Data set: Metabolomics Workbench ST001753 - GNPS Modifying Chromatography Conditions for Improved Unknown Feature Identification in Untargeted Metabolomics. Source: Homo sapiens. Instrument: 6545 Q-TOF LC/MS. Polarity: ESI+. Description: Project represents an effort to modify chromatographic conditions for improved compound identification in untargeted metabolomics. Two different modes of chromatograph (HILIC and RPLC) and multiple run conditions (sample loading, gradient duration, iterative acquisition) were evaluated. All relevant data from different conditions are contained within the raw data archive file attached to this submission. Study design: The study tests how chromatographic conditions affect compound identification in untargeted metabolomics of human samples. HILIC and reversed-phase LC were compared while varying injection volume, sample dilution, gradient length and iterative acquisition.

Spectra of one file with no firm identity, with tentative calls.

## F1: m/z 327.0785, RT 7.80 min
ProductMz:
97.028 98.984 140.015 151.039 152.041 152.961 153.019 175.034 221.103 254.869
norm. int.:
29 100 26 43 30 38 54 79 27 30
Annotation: Low-mass fragments fit 97.028 C5H5O2+.

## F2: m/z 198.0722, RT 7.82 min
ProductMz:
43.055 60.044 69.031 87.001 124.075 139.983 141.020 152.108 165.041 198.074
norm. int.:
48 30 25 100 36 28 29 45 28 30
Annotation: Mass differences fit C5H7NO3 to 69.031. Low-mass fragments fit 60.044 C2H6NO+.

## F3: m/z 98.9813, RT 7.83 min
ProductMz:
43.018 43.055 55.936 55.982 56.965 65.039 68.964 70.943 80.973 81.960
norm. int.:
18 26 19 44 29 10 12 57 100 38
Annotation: Likely inorganic or metal-containing ion.

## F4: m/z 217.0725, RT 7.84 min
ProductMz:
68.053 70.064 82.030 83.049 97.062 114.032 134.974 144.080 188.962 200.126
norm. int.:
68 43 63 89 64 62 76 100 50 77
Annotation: Unknown.

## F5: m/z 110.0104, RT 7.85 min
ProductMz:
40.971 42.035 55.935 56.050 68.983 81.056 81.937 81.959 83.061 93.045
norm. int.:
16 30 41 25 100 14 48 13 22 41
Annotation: Unknown.

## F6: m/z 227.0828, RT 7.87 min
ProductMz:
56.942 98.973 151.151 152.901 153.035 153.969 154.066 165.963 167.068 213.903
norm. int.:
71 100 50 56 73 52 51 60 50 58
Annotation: Unassigned.

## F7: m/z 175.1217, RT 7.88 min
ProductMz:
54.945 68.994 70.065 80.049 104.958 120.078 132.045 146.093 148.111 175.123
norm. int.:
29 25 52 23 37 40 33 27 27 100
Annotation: Best ion formula, uncertain: C11H15N2+. The call may need more than this one scan. Some main peaks are unassigned, so the spectrum may be mixed.

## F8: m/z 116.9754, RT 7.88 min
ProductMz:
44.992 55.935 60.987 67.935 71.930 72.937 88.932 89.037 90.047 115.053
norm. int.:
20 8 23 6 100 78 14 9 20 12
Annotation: Likely inorganic or metal-containing ion.
